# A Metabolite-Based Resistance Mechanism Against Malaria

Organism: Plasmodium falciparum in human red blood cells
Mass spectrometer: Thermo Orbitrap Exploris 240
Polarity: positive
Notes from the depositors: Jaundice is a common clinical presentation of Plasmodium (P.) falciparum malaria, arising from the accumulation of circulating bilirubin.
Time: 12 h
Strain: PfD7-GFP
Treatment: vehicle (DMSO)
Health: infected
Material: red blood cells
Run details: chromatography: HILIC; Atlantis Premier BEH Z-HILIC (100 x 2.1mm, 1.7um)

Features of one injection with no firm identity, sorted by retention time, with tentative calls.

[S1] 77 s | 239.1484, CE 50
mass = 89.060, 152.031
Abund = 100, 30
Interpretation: Composition C10H23O6+; not identified further. A better scan would help confirm this. Confidence 0.95.
Ranked candidates for C10H22O6 [M+H]+: pentaethylene glycol, OCCOCCOCCOCCOCCO: 42% | something else: 58%
Fragment ions: 89.060 = C4H9O2+

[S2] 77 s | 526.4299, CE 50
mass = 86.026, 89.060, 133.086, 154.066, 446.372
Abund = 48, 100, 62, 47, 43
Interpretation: Tentative composition C27H60NO8+. A better scan would help confirm this. Confidence 0.70.

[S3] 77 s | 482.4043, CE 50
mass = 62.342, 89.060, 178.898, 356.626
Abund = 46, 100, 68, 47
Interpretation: Composition C25H56NO7+; not identified further. A better scan would help confirm this. Much of the strong signal is not assigned to this ion.

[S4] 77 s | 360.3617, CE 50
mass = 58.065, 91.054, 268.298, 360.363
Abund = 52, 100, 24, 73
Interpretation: [M]+ of C25H46N; a weak lead is Cetalkonium, CCCCCCCCCCCCCCCC[N+](C)(C)Cc1ccccc1 or something close to it. Confidence 0.56.
Ranked candidates for C25H46N [M]+: Cetalkonium, CCCCCCCCCCCCCCCC[N+](C)(C)Cc1ccccc1: 56% | something else: 44%
Fragment ions: 58.065 = C3H8N+ | 91.054 = C7H7+ | 360.363 = C25H46N+ (precursor)

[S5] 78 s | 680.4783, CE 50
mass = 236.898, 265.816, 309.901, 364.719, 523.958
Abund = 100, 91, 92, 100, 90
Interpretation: Tentative composition C42H67NO4P+. Another ion of the same compound would help confirm this. Much of the strong signal is not assigned to this ion.

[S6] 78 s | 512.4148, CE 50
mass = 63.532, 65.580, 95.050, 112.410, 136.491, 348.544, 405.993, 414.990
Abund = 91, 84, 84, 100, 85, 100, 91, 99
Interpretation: Tentative composition C26H58NO8+. A better scan would help confirm this. Much of the strong signal is not assigned to this ion.

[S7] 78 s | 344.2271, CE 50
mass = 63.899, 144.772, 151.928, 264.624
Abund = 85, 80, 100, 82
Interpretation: Tentative composition C14H34NO8+. A better scan would help confirm this. Much of the strong signal is not assigned to this ion.

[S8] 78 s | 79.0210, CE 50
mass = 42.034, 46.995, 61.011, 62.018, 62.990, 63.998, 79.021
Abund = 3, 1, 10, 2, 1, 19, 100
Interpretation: Likely Dimethyl sulfoxide, C[S+](C)[O-] (C2H6OS, [M+H]+). Confidence 0.77.
Ranked candidates for C2H6OS [M+H]+: Dimethyl sulfoxide, C[S+](C)[O-]: 77% | something else: 23%
Fragment ions: 61.011 = C2H5S+ | 62.990 = CH3OS+ | 79.021 = C2H7OS+ (precursor)

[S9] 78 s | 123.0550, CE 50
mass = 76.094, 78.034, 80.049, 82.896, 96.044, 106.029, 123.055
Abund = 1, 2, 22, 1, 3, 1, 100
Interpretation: Likely Nicotinamide, NC(=O)c1cccnc1 or a close isomer (C6H6N2O, [M+H]+). Likely class: Pyridines and derivatives. Confidence 0.72.
Ranked candidates for C6H6N2O [M+H]+: Nicotinamide, NC(=O)c1cccnc1: 45% | something else: 55%
Fragment ions: 78.034 = C5H4N+ | 80.049 = C5H6N+ | 96.044 = C5H6NO+ | 106.029 = C6H4NO+ | 123.055 = C6H7N2O+ (precursor)

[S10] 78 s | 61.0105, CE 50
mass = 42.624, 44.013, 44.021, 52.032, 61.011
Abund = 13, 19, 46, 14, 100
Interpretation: Tentative composition C2H5S+. Another ion of the same compound would help confirm this. The spectrum may be mixed.

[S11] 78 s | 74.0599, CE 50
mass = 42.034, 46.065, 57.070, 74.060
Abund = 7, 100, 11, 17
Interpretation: Ion C3H8NO+, likely [M+H]+ of C3H7NO; structure open. Confidence 0.83. The spectrum may be mixed.
Ranked candidates for C3H7NO [M+H]+: Dimethylformamide, CN(C)C=O: 38% | N-Methylacetamide, CNC(C)=O: 9% | 2-methyloxiran-2-amine, CC1(N)CO1: 8% | something else: 45%
Fragment ions: 42.034 = C2H4N+ | 46.065 = C2H8N+ | 74.060 = C3H8NO+ (precursor)

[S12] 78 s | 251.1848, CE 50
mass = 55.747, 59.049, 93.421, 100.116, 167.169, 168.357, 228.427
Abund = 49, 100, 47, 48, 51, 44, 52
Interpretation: Tentative composition C12H27O5+. Much of the strong signal is not assigned to this ion.

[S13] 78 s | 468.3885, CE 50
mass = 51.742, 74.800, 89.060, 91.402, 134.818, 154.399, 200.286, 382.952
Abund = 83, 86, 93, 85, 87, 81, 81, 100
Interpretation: Composition C24H54NO7+; not identified further. A better scan would help confirm this. Much of the strong signal is not assigned to this ion.

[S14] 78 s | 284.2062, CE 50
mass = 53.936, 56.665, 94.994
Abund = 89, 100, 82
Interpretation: Tentative composition C12H30NO6+. A better scan would help confirm this. Much of the strong signal is not assigned to this ion. The spectrum may be mixed.

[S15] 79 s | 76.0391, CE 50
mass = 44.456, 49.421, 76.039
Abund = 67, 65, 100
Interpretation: Tentative composition C2H6NO2+. A better scan would help confirm this. Much of the strong signal is not assigned to this ion.
